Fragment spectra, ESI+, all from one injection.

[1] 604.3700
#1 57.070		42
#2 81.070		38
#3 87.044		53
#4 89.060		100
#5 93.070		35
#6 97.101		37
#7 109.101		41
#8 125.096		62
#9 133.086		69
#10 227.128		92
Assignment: Best ion formula, uncertain: C30H54NO11+. This scan alone may not settle the call. Retention 244 s.
Annotated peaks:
m/z 57.070 C4H9+
m/z 81.070 C6H9+
m/z 87.044 C4H7O2+
m/z 89.060 C4H9O2+
m/z 93.070 C7H9+
m/z 97.101 C7H13+
m/z 109.101 C8H13+
m/z 133.086 C6H13O3+
m/z 227.128 C12H19O4+

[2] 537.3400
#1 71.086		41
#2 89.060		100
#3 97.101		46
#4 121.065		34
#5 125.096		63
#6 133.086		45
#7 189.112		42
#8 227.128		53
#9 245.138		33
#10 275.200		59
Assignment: Best ion formula, uncertain: C30H49O8+. This scan alone may not settle the call. Retention 252 s.
Annotated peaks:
m/z 71.086 C5H11+
m/z 97.101 C7H13+
m/z 121.065 C8H9O+
m/z 189.112 C9H17O4+
m/z 227.128 C12H19O4+
m/z 245.138 C12H21O5+
m/z 275.200 C18H27O2+

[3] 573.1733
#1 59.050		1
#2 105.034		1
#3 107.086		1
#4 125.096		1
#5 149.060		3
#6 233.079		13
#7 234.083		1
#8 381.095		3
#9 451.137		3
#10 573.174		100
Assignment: Likely formula C30H30O10 ([M+Na]+, ion C30H30NaO10+). Retention 249 s.
Ranked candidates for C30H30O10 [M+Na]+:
O=C(OCCOCCOC(=O)c1ccccc1C(=O)OCCOCCOC(=O)c1ccccc1)c1ccccc1 (in silico) 0.22
something else 0.78
Annotated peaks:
m/z 59.050 C3H7O+
m/z 105.034 C7H5O+
m/z 107.086 C8H11+
m/z 149.060 C9H9O2+
m/z 233.079 C11H14NaO4+
m/z 573.174 C30H30NaO10+ precursor

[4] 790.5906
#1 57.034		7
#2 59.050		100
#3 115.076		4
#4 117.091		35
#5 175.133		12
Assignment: Likely CC(O)COC(C)COC(C)COC(C)COC(C)COC(C)COC(C)COC(C)COC(C)COC(C)COC(C)COC(C)COC(C)CO (C39H80O14, [M+NH4]+). Likely class: Organooxygen compounds. Retention 244 s.
Ranked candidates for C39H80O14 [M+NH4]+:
CC(O)COC(C)COC(C)COC(C)COC(C)COC(C)COC(C)COC(C)COC(C)COC(C)COC(C)COC(C)COC(C)CO 0.77
something else 0.23
Annotated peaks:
m/z 57.034 C3H5O+
m/z 59.050 C3H7O+
m/z 115.076 C6H11O2+
m/z 117.091 C6H13O2+
m/z 175.133 C9H19O3+

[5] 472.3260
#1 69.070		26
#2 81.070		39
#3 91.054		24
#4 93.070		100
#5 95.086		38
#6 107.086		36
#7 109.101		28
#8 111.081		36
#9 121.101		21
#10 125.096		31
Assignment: Best ion formula, uncertain: C25H46NO7+. The call may need more than this one scan. Retention 250 s.
Annotated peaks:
m/z 69.070 C5H9+
m/z 81.070 C6H9+
m/z 91.054 C7H7+
m/z 93.070 C7H9+
m/z 95.086 C7H11+
m/z 107.086 C8H11+
m/z 109.101 C8H13+
m/z 111.081 C7H11O+
m/z 121.101 C9H13+

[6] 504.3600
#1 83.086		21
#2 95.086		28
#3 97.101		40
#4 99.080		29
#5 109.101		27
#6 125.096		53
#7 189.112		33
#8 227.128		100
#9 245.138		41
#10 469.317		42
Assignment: Low-mass fragments fit 109.101 C8H13+, 97.101 C7H13+, 95.086 C7H11+, 83.086 C6H11+. Retention 245 s.

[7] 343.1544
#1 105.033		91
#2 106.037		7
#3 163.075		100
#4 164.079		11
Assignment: Tentatively Di(propylene glycol) dibenzoate, CC(COCC(C)OC(=O)c1ccccc1)OC(=O)c1ccccc1 (C20H22O5, [M+H]+). Likely class: Benzene and substituted derivatives. Retention 246 s.
Ranked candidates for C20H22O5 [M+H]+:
Di(propylene glycol) dibenzoate, CC(COCC(C)OC(=O)c1ccccc1)OC(=O)c1ccccc1 0.61
2-(2-benzoyloxypropoxy)propyl benzoate, CC(COC(=O)c1ccccc1)OCC(C)OC(=O)c1ccccc1 0.11
3-(3-benzoyloxypropoxy)propyl benzoate, O=C(OCCCOCCCOC(=O)c1ccccc1)c1ccccc1 0.10
2-(1-benzoyloxypropan-2-yloxy)propyl benzoate, CC(COC(=O)c1ccccc1)OC(C)COC(=O)c1ccccc1 0.09
something else 0.09
Annotated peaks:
m/z 105.033 C7H5O+
m/z 163.075 C10H11O2+

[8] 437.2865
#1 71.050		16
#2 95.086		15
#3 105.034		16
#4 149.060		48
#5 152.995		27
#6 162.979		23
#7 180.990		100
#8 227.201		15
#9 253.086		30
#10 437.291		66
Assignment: The ion is C25H41O6+. Retention 248 s.

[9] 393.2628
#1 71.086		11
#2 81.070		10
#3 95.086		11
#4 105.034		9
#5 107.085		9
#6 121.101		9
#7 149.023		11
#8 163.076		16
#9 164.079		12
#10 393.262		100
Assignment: Likely formula C21H38O5 ([M+Na]+, ion C21H38NaO5+). This scan alone may not settle the call. Retention 247 s.
Annotated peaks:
m/z 71.086 C5H11+
m/z 81.070 C6H9+
m/z 95.086 C7H11+
m/z 105.034 C7H5O+
m/z 107.085 C8H11+
m/z 121.101 C9H13+
m/z 163.076 C10H11O2+
m/z 393.262 C21H38NaO5+ precursor

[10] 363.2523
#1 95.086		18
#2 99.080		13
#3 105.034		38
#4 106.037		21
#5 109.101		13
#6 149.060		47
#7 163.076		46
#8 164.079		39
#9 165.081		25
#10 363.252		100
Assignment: Best ion formula, uncertain: C22H35O4+. Retention 246 s.
Annotated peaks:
m/z 95.086 C7H11+
m/z 99.080 C6H11O+
m/z 105.034 C7H5O+
m/z 109.101 C8H13+
m/z 149.060 C9H9O2+
m/z 163.076 C10H11O2+
m/z 363.252 C22H35O4+ precursor

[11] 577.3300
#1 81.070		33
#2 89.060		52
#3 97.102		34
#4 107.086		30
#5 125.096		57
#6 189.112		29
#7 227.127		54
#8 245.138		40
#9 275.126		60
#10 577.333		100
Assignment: Best ion formula, uncertain: C28H45N6O7+. The call may need more than this one scan. Retention 246 s.
Annotated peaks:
m/z 81.070 C6H9+
m/z 97.102 C7H13+
m/z 107.086 C8H11+
m/z 189.112 C9H17O4+
m/z 227.127 C12H19O4+
m/z 577.333 C28H45N6O7+ precursor

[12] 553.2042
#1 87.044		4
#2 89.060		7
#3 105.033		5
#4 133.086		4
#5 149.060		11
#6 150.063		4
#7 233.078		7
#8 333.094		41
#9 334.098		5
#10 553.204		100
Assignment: Likely formula C28H34O10 ([M+Na]+, ion C28H34NaO10+). Retention 250 s.
Annotated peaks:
m/z 87.044 C4H7O2+
m/z 89.060 C4H9O2+
m/z 105.033 C7H5O+
m/z 133.086 C6H13O3+
m/z 149.060 C9H9O2+
m/z 233.078 C11H14NaO4+
m/z 333.094 C15H18NaO7+
m/z 553.204 C28H34NaO10+ precursor

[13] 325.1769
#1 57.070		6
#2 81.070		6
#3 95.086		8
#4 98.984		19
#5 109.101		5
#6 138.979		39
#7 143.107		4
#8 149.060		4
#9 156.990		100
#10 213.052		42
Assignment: Likely formula C14H29O6P ([M+H]+, ion C14H30O6P+). Likely class: Organic phosphonic acids and derivatives. Retention 246 s.
Annotated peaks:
m/z 57.070 C4H9+
m/z 81.070 C6H9+
m/z 95.086 C7H11+
m/z 98.984 H4O4P+
m/z 109.101 C8H13+
m/z 138.979 C2H4O5P+
m/z 143.107 C8H15O2+
m/z 149.060 C9H9O2+
m/z 156.990 C2H6O6P+
m/z 213.052 C6H14O6P+

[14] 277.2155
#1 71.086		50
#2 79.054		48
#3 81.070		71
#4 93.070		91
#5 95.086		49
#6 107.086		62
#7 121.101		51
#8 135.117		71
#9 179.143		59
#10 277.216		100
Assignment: Best ion formula, uncertain: C16H30NaO2+. Another ion of the same compound would help confirm this. Retention 251 s.
Annotated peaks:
m/z 71.086 C5H11+
m/z 79.054 C6H7+
m/z 81.070 C6H9+
m/z 93.070 C7H9+
m/z 95.086 C7H11+
m/z 107.086 C8H11+
m/z 121.101 C9H13+
m/z 135.117 C10H15+
m/z 179.143 C12H19O+ (loss of C4H11NaO)
m/z 277.216 C16H30NaO2+ precursor

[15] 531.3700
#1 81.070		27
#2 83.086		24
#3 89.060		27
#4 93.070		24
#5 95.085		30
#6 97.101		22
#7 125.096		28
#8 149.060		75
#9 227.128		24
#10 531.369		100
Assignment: Likely formula C30H52O6 ([M+Na]+, ion C30H52NaO6+). Retention 245 s.
Ranked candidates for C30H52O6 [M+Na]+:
CC(C)=CCCC1(C)OC(C)(C2CCC(C3(C)CCC(C4(C)CCC(C(C)(C)O)O4)O3)O2)CCC1O 0.21
CC(C)=CCCC(C)(O)C1CCC(C)(C2CCC(C3(C)CCC(C4(C)CCC(C(C)(C)O)O4)O3)O2)O1 0.05
something else 0.74
Annotated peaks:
m/z 81.070 C6H9+
m/z 83.086 C6H11+
m/z 93.070 C7H9+
m/z 95.085 C7H11+
m/z 97.101 C7H13+
m/z 149.060 C9H9O2+
m/z 227.128 C12H19O4+
m/z 531.369 C30H52NaO6+ precursor

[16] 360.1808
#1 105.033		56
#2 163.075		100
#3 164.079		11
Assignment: Tentatively Di(propylene glycol) dibenzoate, CC(COCC(C)OC(=O)c1ccccc1)OC(=O)c1ccccc1 (C20H22O5, [M+NH4]+). Retention 246 s.
Ranked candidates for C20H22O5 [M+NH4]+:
Di(propylene glycol) dibenzoate, CC(COCC(C)OC(=O)c1ccccc1)OC(=O)c1ccccc1 0.63
2-(2-benzoyloxypropoxy)propyl benzoate, CC(COC(=O)c1ccccc1)OCC(C)OC(=O)c1ccccc1 0.14
2-(1-benzoyloxypropan-2-yloxy)propyl benzoate, CC(COC(=O)c1ccccc1)OC(C)COC(=O)c1ccccc1 0.06
3-(3-benzoyloxypropoxy)propyl benzoate, O=C(OCCCOCCCOC(=O)c1ccccc1)c1ccccc1 0.04
something else 0.13
Annotated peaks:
m/z 105.033 C7H5O+
m/z 163.075 C10H11O2+

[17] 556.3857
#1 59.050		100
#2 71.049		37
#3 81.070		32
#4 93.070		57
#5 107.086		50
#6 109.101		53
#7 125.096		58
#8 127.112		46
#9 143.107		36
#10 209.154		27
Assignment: Best ion formula, uncertain: C30H54NO8+. Another ion of the same compound would help confirm this. Retention 249 s.
Annotated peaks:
m/z 59.050 C3H7O+
m/z 71.049 C4H7O+
m/z 81.070 C6H9+
m/z 93.070 C7H9+
m/z 107.086 C8H11+
m/z 109.101 C8H13+
m/z 127.112 C8H15O+
m/z 143.107 C8H15O2+
m/z 209.154 C13H21O2+

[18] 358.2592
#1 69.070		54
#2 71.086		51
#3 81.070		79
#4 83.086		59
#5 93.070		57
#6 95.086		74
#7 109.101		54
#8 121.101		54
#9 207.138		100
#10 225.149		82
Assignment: Best ion formula, uncertain: C19H36NO5+. This scan alone may not settle the call. Retention 244 s.
Annotated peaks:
m/z 69.070 C5H9+
m/z 71.086 C5H11+
m/z 81.070 C6H9+
m/z 83.086 C6H11+
m/z 93.070 C7H9+
m/z 95.086 C7H11+
m/z 109.101 C8H13+
m/z 121.101 C9H13+
m/z 225.149 C13H21O3+

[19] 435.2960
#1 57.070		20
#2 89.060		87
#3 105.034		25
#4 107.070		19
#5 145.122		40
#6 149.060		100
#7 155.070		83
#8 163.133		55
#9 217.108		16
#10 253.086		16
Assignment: Likely Bis[2-(2-butoxyethoxy)ethyl] hexandioate, CCCCOCCOCCOC(=O)CCCCC(=O)OCCOCCOCCCC or a close isomer (C22H42O8, [M+H]+). Retention 251 s.
Ranked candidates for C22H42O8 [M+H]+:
Bis[2-(2-butoxyethoxy)ethyl] hexandioate, CCCCOCCOCCOC(=O)CCCCC(=O)OCCOCCOCCCC 0.42
bis[2-[2-(2-methylpropoxy)ethoxy]ethyl] hexanedioate, CC(C)COCCOCCOC(=O)CCCCC(=O)OCCOCCOCC(C)C 0.03
something else 0.55
Annotated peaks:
m/z 57.070 C4H9+
m/z 89.060 C4H9O2+
m/z 105.034 C7H5O+
m/z 107.070 C4H11O3+
m/z 145.122 C8H17O2+
m/z 149.060 C9H9O2+
m/z 155.070 C8H11O3+
m/z 163.133 C8H19O3+
m/z 217.108 C10H17O5+

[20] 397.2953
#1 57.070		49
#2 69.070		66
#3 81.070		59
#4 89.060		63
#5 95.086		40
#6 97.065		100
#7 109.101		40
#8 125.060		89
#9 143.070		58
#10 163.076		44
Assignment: Best ion formula, uncertain: C23H41O5+. Retention 247 s.
Annotated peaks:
m/z 57.070 C4H9+
m/z 69.070 C5H9+
m/z 81.070 C6H9+
m/z 95.086 C7H11+
m/z 97.065 C6H9O+
m/z 109.101 C8H13+
m/z 125.060 C7H9O2+
m/z 143.070 C7H11O3+
m/z 163.076 C10H11O2+

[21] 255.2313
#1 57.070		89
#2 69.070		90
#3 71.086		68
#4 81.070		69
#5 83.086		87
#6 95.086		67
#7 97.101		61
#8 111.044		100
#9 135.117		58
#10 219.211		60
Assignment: The ion is C16H31O2+. Likely class: Fatty Acyls. Retention 252 s.
Annotated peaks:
m/z 57.070 C4H9+
m/z 69.070 C5H9+
m/z 71.086 C5H11+
m/z 81.070 C6H9+
m/z 83.086 C6H11+
m/z 95.086 C7H11+
m/z 97.101 C7H13+
m/z 135.117 C10H15+
m/z 219.211 C16H27+ (loss of 2 H2O)

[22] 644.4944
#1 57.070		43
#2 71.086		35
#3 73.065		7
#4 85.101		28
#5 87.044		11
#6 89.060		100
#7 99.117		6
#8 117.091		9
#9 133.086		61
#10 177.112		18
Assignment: [M+NH4]+ of C32H66O11; a weak lead is CCCCCCCCCCCCOCCOCCOCCOCCOCCOCCOCCOCCOCCOCCO or something close to it. Likely class: Organooxygen compounds. Retention 260 s.
Ranked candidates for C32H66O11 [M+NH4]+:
CCCCCCCCCCCCOCCOCCOCCOCCOCCOCCOCCOCCOCCOCCO 0.54
something else 0.46
Annotated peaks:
m/z 57.070 C4H9+
m/z 71.086 C5H11+
m/z 73.065 C4H9O+
m/z 85.101 C6H13+
m/z 87.044 C4H7O2+
m/z 89.060 C4H9O2+
m/z 99.117 C7H15+
m/z 117.091 C6H13O2+
m/z 133.086 C6H13O3+
m/z 177.112 C8H17O4+

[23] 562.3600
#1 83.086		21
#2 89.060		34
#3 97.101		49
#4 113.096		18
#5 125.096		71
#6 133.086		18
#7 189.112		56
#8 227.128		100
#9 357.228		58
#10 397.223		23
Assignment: Best ion formula, uncertain: C28H52NO10+. Retention 249 s.
Annotated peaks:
m/z 83.086 C6H11+
m/z 89.060 C4H9O2+
m/z 97.101 C7H13+
m/z 113.096 C7H13O+
m/z 133.086 C6H13O3+
m/z 189.112 C9H17O4+
m/z 227.128 C12H19O4+
m/z 357.228 C19H33O6+

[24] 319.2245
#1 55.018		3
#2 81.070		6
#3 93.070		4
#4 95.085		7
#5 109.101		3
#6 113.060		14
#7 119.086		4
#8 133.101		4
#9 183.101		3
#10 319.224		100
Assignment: Tentative formulas, best first: C20H31O3+ (100% of fragment height); C18H32NaO3+ (100% of fragment height); C15H31N2O5+ (95% of fragment height). If C20H31O3+: fragments: 183.101 C10H15O3+, 133.101 C10H13+, 119.086 C9H11+, 113.060 C6H9O2+, 109.101 C8H13+, 95.085 C7H11+, 93.070 C7H9+, 81.070 C6H9+, 55.018 C3H3O+. Retention 245 s.

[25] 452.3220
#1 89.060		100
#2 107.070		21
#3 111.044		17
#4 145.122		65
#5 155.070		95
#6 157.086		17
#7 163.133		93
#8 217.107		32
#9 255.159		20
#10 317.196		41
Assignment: Likely Bis[2-(2-butoxyethoxy)ethyl] hexandioate, CCCCOCCOCCOC(=O)CCCCC(=O)OCCOCCOCCCC (C22H42O8, [M+NH4]+). Retention 250 s.
Ranked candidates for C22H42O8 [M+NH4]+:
Bis[2-(2-butoxyethoxy)ethyl] hexandioate, CCCCOCCOCCOC(=O)CCCCC(=O)OCCOCCOCCCC 0.71
bis[2-(2-butoxyethoxy)ethyl] 2-propylpropanedioate, CCCCOCCOCCOC(=O)C(CCC)C(=O)OCCOCCOCCCC 0.03
something else 0.26
Annotated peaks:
m/z 89.060 C4H9O2+
m/z 107.070 C4H11O3+
m/z 111.044 C6H7O2+
m/z 145.122 C8H17O2+
m/z 155.070 C8H11O3+
m/z 157.086 C8H13O3+
m/z 163.133 C8H19O3+
m/z 217.107 C10H17O5+

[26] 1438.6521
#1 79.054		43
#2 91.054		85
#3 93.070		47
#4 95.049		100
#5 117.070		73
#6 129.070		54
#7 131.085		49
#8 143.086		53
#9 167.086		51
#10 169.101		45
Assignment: Low-mass fragments fit 169.101 C13H13+, 143.086 C11H11+, 131.085 C10H11+, 129.070 C10H9+, 117.070 C9H9+, 93.070 C7H9+, 91.054 C7H7+, 79.054 C6H7+. Retention 242 s.

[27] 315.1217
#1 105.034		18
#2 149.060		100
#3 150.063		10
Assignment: Likely Diethylene glycol dibenzoate, O=C(OCCOCCOC(=O)c1ccccc1)c1ccccc1 (C18H18O5, [M+H]+). Retention 248 s.
Ranked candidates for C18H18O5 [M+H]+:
Diethylene glycol dibenzoate, O=C(OCCOCCOC(=O)c1ccccc1)c1ccccc1 0.84
something else 0.16
Annotated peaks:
m/z 105.034 C7H5O+ benzoyl
m/z 149.060 C9H9O2+

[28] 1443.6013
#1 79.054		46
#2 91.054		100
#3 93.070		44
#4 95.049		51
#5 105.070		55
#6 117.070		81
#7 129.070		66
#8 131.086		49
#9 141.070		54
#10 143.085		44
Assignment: Low-mass fragments fit 143.085 C11H11+, 141.070 C11H9+, 131.086 C10H11+, 129.070 C10H9+, 117.070 C9H9+, 105.070 C8H9+, 93.070 C7H9+, 91.054 C7H7+, 79.054 C6H7+. Retention 243 s.

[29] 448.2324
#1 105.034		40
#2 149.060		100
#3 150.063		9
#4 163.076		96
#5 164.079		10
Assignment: Likely formula C24H30O7 ([M+NH4]+, ion C24H34NO7+). Retention 251 s.
Annotated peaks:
m/z 105.034 C7H5O+
m/z 149.060 C9H9O2+
m/z 163.076 C10H11O2+

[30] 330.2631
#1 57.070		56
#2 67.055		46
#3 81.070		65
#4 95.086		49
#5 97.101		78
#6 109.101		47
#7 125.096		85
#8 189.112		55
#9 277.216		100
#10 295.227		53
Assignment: The ion is C18H36NO4+. This scan alone may not settle the call. Retention 252 s.
Annotated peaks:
m/z 57.070 C4H9+
m/z 67.055 C5H7+
m/z 81.070 C6H9+
m/z 95.086 C7H11+
m/z 97.101 C7H13+
m/z 109.101 C8H13+
m/z 189.112 C9H17O4+
m/z 277.216 C18H29O2+ (loss of 2 H2O + NH3)
m/z 295.227 C18H31O3+ (loss of H2O + NH3)

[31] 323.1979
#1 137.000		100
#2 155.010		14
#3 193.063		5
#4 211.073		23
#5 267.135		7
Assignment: Likely butyl 3-dibutoxyphosphorylpropanoate, CCCCOC(=O)CCP(=O)(OCCCC)OCCCC (C15H31O5P, [M+H]+). Likely class: Organic phosphonic acids and derivatives. Retention 243 s.
Ranked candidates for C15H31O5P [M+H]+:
butyl 3-dibutoxyphosphorylpropanoate, CCCCOC(=O)CCP(=O)(OCCCC)OCCCC 0.73
something else 0.27
Annotated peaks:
m/z 137.000 C3H6O4P+
m/z 155.010 C3H8O5P+
m/z 193.063 C7H14O4P+
m/z 211.073 C7H16O5P+
m/z 267.135 C11H24O5P+ (loss of C4H8)

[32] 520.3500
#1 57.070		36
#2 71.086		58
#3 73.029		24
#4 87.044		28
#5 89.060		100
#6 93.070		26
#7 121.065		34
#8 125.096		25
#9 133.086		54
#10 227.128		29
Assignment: Best ion formula, uncertain: C26H50NO9+. This scan alone may not settle the call. Retention 252 s.
Annotated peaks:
m/z 57.070 C4H9+
m/z 71.086 C5H11+
m/z 73.029 C3H5O2+
m/z 87.044 C4H7O2+
m/z 89.060 C4H9O2+
m/z 93.070 C7H9+
m/z 121.065 C8H9O+
m/z 133.086 C6H13O3+
m/z 227.128 C12H19O4+

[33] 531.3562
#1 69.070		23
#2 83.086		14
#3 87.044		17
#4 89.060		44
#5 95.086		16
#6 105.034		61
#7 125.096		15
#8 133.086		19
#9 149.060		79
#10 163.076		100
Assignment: Low-mass fragments fit 95.086 C7H11+, 89.060 C4H9O2+, 87.044 C4H7O2+, 83.086 C6H11+, 69.070 C5H9+. Retention 249 s.

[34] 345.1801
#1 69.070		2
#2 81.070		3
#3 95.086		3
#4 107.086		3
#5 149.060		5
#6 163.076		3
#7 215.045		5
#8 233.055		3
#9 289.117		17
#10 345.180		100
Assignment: Neutral losses: C4H8 to 289.117. Low-mass fragments fit 107.086 C8H11+, 95.086 C7H11+, 81.070 C6H9+, 69.070 C5H9+. Tentative formulas, best first: C19H25N2O4+ (96% of fragment height). Retention 243 s.

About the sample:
Sample origin: Homo sapiens
MS platform: Q Exactive
Sample metadata: time: day 9; method: C18 reverse phase, positive ESI, Q Exactive; material: oral cavity swab; extract: ethanol-water (9:1)
Keywords: SEED, untargeted metabolomics, fecal
